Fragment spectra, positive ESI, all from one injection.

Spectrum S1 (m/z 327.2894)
55.055 (I=114) (C4H7+)
57.070 (I=285) (C4H9+)
67.055 (I=133) (C5H7+)
69.070 (I=229) (C5H9+)
71.086 (I=266) (C5H11+)
81.070 (I=264) (C6H9+)
83.086 (I=204) (C6H11+)
89.060 (I=139)
90.977 (I=999)
95.086 (I=300) (C7H11+)
97.065 (I=86) (C6H9O+)
97.101 (I=257) (C7H13+)
107.086 (I=117) (C8H11+)
109.101 (I=207) (C8H13+)
121.102 (I=171) (C9H13+)
123.042 (I=94)
123.117 (I=181) (C9H15+)
137.058 (I=84)
141.128 (I=143) (C9H17O+)
158.965 (I=105)
197.079 (I=94)
299.257 (I=117)
-> Ion C20H39O3+, likely [M+H]+ of C20H38O3; structure open. Likely class: Fatty Acyls. (p = 0.80). It comes off at 7.6 min.

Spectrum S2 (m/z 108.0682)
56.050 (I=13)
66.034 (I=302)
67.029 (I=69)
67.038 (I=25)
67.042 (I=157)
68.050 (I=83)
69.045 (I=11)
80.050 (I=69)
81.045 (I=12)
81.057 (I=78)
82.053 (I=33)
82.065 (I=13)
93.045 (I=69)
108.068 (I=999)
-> Losses from the precursor: HCN to 81.057. Small ions: 93.045 C5H5N2+, 80.050 C5H6N+, 68.050 C4H6N+, 67.029 C3H3N2+, 66.034 C4H4N+. No confident formula. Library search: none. It comes off at 7.6 min.

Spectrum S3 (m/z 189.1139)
66.034 (I=142) (C4H4N+)
67.029 (I=366) (C3H3N2+)
80.050 (I=176) (C5H6N+)
106.905 (I=231)
107.061 (I=656) (C6H7N2+ loss of C4H6N2)
108.056 (I=154) (C5H6N3+ loss of C5H7N)
108.904 (I=215)
110.071 (I=104) (C5H8N3+ loss of C5H5N)
120.965 (I=89)
122.071 (I=174) (C6H8N3+ loss of C4H5N)
124.087 (I=125) (C6H10N3+ loss of C4H3N)
132.056 (I=96) (C7H6N3+ loss of C3H7N)
132.988 (I=353)
147.067 (I=127) (C7H7N4+ loss of C3H6)
147.931 (I=205)
148.075 (I=130) (C7H8N4+•)
148.087 (I=966) (C8H10N3+ loss of C2H3N)
149.082 (I=999) (C7H9N4+ loss of C3H4)
149.931 (I=121)
150.091 (I=141) (C7H10N4+•)
173.082 (I=208) (C9H9N4+ loss of CH4)
189.114 (I=621) (precursor)
-> Tentative composition C10H13N4+. (p = 0.69). It comes off at 7.2 min.

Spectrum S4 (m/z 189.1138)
66.034 (I=107) (C4H4N+)
67.029 (I=713) (C3H3N2+)
80.050 (I=105) (C5H6N+)
81.045 (I=28)
85.040 (I=58)
106.053 (I=54)
107.061 (I=541) (C6H7N2+ loss of C4H6N2)
108.056 (I=82) (C5H6N3+ loss of C5H7N)
108.064 (I=36)
108.068 (I=31)
122.071 (I=59) (C6H8N3+ loss of C4H5N)
124.087 (I=90) (C6H10N3+ loss of C4H3N)
132.056 (I=34)
141.054 (I=33)
147.067 (I=84) (C7H7N4+ loss of C3H6)
147.080 (I=47)
148.087 (I=645) (C8H10N3+ loss of C2H3N)
149.082 (I=999) (C7H9N4+ loss of C3H4)
150.085 (I=33)
150.103 (I=28)
173.082 (I=70) (C9H9N4+ loss of CH4)
189.114 (I=257) (precursor)
-> Tentative composition C10H13N4+. (p = 0.69). It comes off at 7.6 min.

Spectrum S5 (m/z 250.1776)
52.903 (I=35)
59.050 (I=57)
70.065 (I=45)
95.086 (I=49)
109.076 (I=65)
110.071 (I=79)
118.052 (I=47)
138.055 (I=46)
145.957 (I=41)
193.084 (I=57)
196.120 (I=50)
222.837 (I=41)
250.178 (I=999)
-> Ion formula C13H25NNaO2+; adduct and structure open. This ion alone may not settle the call. It comes off at 7.3 min.

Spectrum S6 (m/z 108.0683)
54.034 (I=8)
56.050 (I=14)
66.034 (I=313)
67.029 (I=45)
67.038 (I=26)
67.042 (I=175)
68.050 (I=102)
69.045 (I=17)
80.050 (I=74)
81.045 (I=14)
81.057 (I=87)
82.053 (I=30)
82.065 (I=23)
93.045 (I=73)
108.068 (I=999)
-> Losses from the precursor: HCN to 81.057. Small ions: 93.045 C5H5N2+, 80.050 C5H6N+, 69.045 C3H5N2+, 68.050 C4H6N+, 67.029 C3H3N2+, 66.034 C4H4N+. No confident formula. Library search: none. It comes off at 7.3 min.

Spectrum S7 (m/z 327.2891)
57.070 (I=266) (C4H9+)
69.070 (I=216) (C5H9+)
71.086 (I=245) (C5H11+)
73.029 (I=136) (C3H5O2+)
81.070 (I=324) (C6H9+)
83.086 (I=212) (C6H11+)
90.977 (I=999)
95.086 (I=230) (C7H11+)
97.101 (I=259) (C7H13+)
107.086 (I=129) (C8H11+)
109.101 (I=164) (C8H13+)
111.117 (I=132) (C8H15+)
123.081 (I=99) (C8H11O+)
123.117 (I=163) (C9H15+)
133.102 (I=117) (C10H13+)
141.128 (I=196) (C9H17O+)
158.964 (I=143)
245.226 (I=130) (C18H29+ loss of C2H10O3)
263.237 (I=118) (C18H31O+ loss of C2H8O2)
279.232 (I=101) (C18H31O2+ loss of C2H8O)
288.155 (I=252)
299.258 (I=198) (C18H35O3+ loss of C2H4)
-> Ion C20H39O3+, likely [M+H]+ of C20H38O3; structure open. Likely class: Fatty Acyls. (p = 0.81). It comes off at 7.4 min.

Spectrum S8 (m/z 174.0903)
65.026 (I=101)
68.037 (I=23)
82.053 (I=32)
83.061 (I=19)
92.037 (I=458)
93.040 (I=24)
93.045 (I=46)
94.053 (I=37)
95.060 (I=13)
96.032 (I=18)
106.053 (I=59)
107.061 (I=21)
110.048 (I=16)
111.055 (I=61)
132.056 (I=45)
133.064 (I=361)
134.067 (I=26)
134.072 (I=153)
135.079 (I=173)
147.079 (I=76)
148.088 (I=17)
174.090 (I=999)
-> Losses from the precursor: HCN to 147.079. Small ions: 134.072 C7H8N3+, 132.056 C7H6N3+. No confident formula. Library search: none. It comes off at 7.5 min.

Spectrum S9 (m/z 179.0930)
59.061 (I=20)
68.050 (I=55) (C4H6N+)
95.060 (I=257) (C5H7N2+ loss of C3H4N2O)
96.056 (I=55) (C4H6N3+ loss of C4H5NO)
97.040 (I=21)
97.076 (I=57) (C5H9N2+ loss of C3H2N2O)
110.071 (I=83) (C5H8N3+ loss of C3H3NO)
111.092 (I=30)
112.087 (I=35)
116.972 (I=38)
120.056 (I=60) (C6H6N3+ loss of C2H5NO)
122.072 (I=31)
123.081 (I=36)
124.087 (I=25)
135.117 (I=71)
136.087 (I=69) (C7H10N3+ loss of HNCO)
137.083 (I=999) (C6H9N4+ loss of C2H2O)
138.086 (I=64)
138.103 (I=76)
139.098 (I=69)
161.082 (I=65) (C8H9N4+ loss of H2O)
179.093 (I=137) (precursor)
-> Ion C8H11N4O+, likely [M+H]+ of C8H10N4O; structure open. (p = 0.84). It comes off at 7.3 min.

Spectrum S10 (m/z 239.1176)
57.070 (I=60) (C4H9+)
69.070 (I=52) (C5H9+)
73.029 (I=40)
80.050 (I=49) (C5H6N+)
82.065 (I=39) (C5H8N+)
83.086 (I=46)
89.060 (I=117)
118.065 (I=46) (C8H8N+)
123.081 (I=109) (C8H11O+)
133.086 (I=60)
135.117 (I=71)
146.060 (I=235) (C9H8NO+ loss of C6H7N)
147.068 (I=269) (C9H9NO+•)
148.071 (I=55)
159.067 (I=46)
198.078 (I=45)
198.092 (I=63) (C13H12NO+ loss of C2H3N)
200.094 (I=61) (C12H12N2O+•)
211.123 (I=49) (C14H15N2+ loss of CO)
224.095 (I=55) (C14H12N2O+•)
225.103 (I=38) (C14H13N2O+ loss of CH2)
239.118 (I=999) (precursor)
-> Tentative composition C15H15N2O+. (p = 0.57). It comes off at 7.4 min.

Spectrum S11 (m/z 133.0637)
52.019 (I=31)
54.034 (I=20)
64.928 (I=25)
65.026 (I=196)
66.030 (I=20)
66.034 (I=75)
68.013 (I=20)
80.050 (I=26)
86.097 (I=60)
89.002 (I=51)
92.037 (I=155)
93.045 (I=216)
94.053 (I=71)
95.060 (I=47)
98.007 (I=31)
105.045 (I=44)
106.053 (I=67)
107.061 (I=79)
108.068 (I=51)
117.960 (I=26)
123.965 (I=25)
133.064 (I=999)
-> Losses from the precursor: HCN to 106.053. Small ions: 105.045 C6H5N2+, 93.045 C5H5N2+, 86.097 C5H12N+, 66.034 C4H4N+. No confident formula. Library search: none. It comes off at 7.3 min.

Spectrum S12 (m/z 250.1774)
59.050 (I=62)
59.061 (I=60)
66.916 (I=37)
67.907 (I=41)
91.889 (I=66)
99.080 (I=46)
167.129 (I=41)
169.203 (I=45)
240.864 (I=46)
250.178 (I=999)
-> Ion formula C13H25NNaO2+; adduct and structure open. This ion alone may not settle the call. It comes off at 7.5 min.

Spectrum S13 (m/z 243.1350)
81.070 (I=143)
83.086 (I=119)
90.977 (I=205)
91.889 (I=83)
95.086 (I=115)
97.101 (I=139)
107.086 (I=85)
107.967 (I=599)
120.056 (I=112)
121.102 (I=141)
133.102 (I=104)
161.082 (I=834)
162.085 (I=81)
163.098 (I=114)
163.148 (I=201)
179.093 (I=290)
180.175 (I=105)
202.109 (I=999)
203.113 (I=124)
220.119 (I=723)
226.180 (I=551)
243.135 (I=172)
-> Ion formula C12H15N6+; adduct and structure open. This ion alone may not settle the call. It comes off at 7.6 min.

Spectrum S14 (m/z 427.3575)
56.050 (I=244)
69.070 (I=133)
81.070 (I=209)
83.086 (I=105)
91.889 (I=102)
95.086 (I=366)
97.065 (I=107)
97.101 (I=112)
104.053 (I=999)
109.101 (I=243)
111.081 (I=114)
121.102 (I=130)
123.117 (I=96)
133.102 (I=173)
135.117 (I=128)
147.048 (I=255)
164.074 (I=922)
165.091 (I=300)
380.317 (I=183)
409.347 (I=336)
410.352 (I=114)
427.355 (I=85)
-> Ion formula C29H47O2+; adduct and structure open. This scan alone may not settle the call. Some main peaks are unassigned, so the spectrum may be mixed. It comes off at 7.2 min.

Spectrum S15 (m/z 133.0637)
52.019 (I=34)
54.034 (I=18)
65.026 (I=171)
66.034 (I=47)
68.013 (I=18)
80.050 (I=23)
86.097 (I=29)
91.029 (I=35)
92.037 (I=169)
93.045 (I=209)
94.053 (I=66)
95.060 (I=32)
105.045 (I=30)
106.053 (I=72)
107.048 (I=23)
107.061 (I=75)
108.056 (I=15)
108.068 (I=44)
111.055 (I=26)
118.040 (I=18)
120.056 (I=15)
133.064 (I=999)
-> Losses from the precursor: HCN to 106.053. Small ions: 120.056 C6H6N3+, 118.040 C6H4N3+, 105.045 C6H5N2+, 93.045 C5H5N2+, 91.029 C5H3N2+, 86.097 C5H12N+, 66.034 C4H4N+. No confident formula. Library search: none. It comes off at 7.5 min.

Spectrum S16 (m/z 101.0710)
56.050 (I=26)
58.066 (I=25)
59.061 (I=999) (C2H7N2+ loss of C2H2O)
60.045 (I=101) (C2H6NO+ loss of C2H3N)
60.064 (I=23)
74.097 (I=28)
101.071 (I=72) (precursor)
-> Ion C4H9N2O+, likely [M+H]+ of C4H8N2O; structure open. Likely class: Carboxylic acids and derivatives. (p = 0.82). It comes off at 7.2 min.
Possible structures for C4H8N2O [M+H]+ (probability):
- 20% N-(1-aminoethylidene)acetamide, CC(=O)N=C(C)N
- 5% N-(methyliminomethyl)acetamide, CN=CNC(C)=O
- 75% something else

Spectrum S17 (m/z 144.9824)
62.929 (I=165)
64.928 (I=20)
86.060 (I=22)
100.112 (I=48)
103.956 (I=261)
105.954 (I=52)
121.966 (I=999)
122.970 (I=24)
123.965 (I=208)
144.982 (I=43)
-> Likely inorganic or metal-containing ion. (p = 0.80). It comes off at 7.2 min.

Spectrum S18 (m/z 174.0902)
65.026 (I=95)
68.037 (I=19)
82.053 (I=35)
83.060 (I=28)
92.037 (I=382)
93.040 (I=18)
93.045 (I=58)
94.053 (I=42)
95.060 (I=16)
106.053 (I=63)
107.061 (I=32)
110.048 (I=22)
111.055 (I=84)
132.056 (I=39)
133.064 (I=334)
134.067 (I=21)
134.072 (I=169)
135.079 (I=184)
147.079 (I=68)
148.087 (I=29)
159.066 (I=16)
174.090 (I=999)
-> Losses from the precursor: HCN to 147.079. Small ions: 134.072 C7H8N3+, 132.056 C7H6N3+, 107.061 C6H7N2+. No confident formula. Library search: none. It comes off at 7.3 min.

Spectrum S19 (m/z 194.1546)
58.066 (I=79) (C3H8N+)
59.061 (I=72)
83.060 (I=51)
89.060 (I=221)
93.070 (I=104) (C7H9+)
97.076 (I=68)
107.086 (I=63) (C8H11+ loss of C4H9NO)
110.071 (I=87)
111.092 (I=105)
112.087 (I=130)
124.087 (I=83)
135.044 (I=83)
135.117 (I=999) (C10H15+ loss of C2H5NO)
136.087 (I=179)
136.121 (I=105)
138.103 (I=55)
149.083 (I=55)
151.098 (I=73)
152.119 (I=57)
153.114 (I=135)
177.114 (I=63)
194.154 (I=275) (precursor)
-> Tentative composition C12H20NO+. This ion alone may not settle the call. (p = 0.55). It comes off at 7.4 min.

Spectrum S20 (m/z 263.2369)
55.055 (I=141) (C4H7+)
57.070 (I=218) (C4H9+)
67.055 (I=364) (C5H7+)
69.070 (I=247) (C5H9+)
71.086 (I=148) (C5H11+)
81.070 (I=737) (C6H9+)
83.086 (I=309) (C6H11+)
93.070 (I=324) (C7H9+)
95.086 (I=681) (C7H11+)
97.101 (I=156) (C7H13+)
107.086 (I=130) (C8H11+)
109.101 (I=543) (C8H13+)
119.086 (I=146) (C9H11+)
121.101 (I=337) (C9H13+)
123.117 (I=150) (C9H15+)
133.102 (I=238) (C10H13+)
135.117 (I=147) (C10H15+)
147.117 (I=171) (C11H15+)
149.133 (I=136) (C11H17+)
161.133 (I=173) (C12H17+)
245.226 (I=481) (C18H29+ loss of H2O)
263.237 (I=999) (precursor)
-> Ion formula C18H31O+; adduct and structure open. Likely class: Fatty Acyls. (p = 1.00). It comes off at 7.4 min.

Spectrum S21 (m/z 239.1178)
69.070 (I=39) (C5H9+)
73.029 (I=32)
80.050 (I=26) (C5H6N+)
83.086 (I=30)
89.060 (I=87)
90.977 (I=37)
94.065 (I=26) (C6H8N+)
95.086 (I=28) (C7H11+)
97.102 (I=28)
118.065 (I=80) (C8H8N+)
121.101 (I=53)
123.081 (I=111) (C8H11O+)
133.086 (I=36)
135.117 (I=46)
146.060 (I=313) (C9H8NO+ loss of C6H7N)
147.068 (I=256) (C9H9NO+•)
158.060 (I=29) (C10H8NO+ loss of C5H7N)
160.076 (I=43) (C10H10NO+ loss of C5H5N)
198.092 (I=59) (C13H12NO+ loss of C2H3N)
211.123 (I=82) (C14H15N2+ loss of CO)
224.094 (I=50) (C14H12N2O+•)
239.118 (I=999) (precursor)
-> Ion C15H15N2O+, likely [M+H]+ of C15H14N2O; structure open. This scan alone may not settle the call. (p = 0.86). It comes off at 7.3 min.
Possible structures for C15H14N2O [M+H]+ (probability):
- 9% 1-methyl-3-(pyridin-4-ylmethyl)-3H-indol-2-one, CN1C(=O)C(Cc2ccncc2)c2ccccc21
- 3% 1-methyl-3-(pyridin-3-ylmethyl)-3H-indol-2-one, CN1C(=O)C(Cc2cccnc2)c2ccccc21
- 88% something else

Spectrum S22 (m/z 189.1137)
66.034 (I=170) (C4H4N+)
67.029 (I=527) (C3H3N2+)
80.050 (I=151) (C5H6N+)
106.053 (I=63)
106.905 (I=75)
107.061 (I=735) (C6H7N2+ loss of C4H6N2)
108.056 (I=99) (C5H6N3+ loss of C5H7N)
108.905 (I=55)
109.064 (I=52)
110.071 (I=50) (C5H8N3+ loss of C5H5N)
122.071 (I=70) (C6H8N3+ loss of C4H5N)
124.087 (I=89) (C6H10N3+ loss of C4H3N)
147.067 (I=66) (C7H7N4+ loss of C3H6)
147.079 (I=75)
147.931 (I=55)
148.075 (I=112) (C7H8N4+•)
148.087 (I=885) (C8H10N3+ loss of C2H3N)
149.082 (I=999) (C7H9N4+ loss of C3H4)
149.931 (I=58)
150.090 (I=67)
173.083 (I=84) (C9H9N4+ loss of CH4)
189.114 (I=375) (precursor)
-> Tentative composition C10H13N4+. (p = 0.69). It comes off at 7.4 min.

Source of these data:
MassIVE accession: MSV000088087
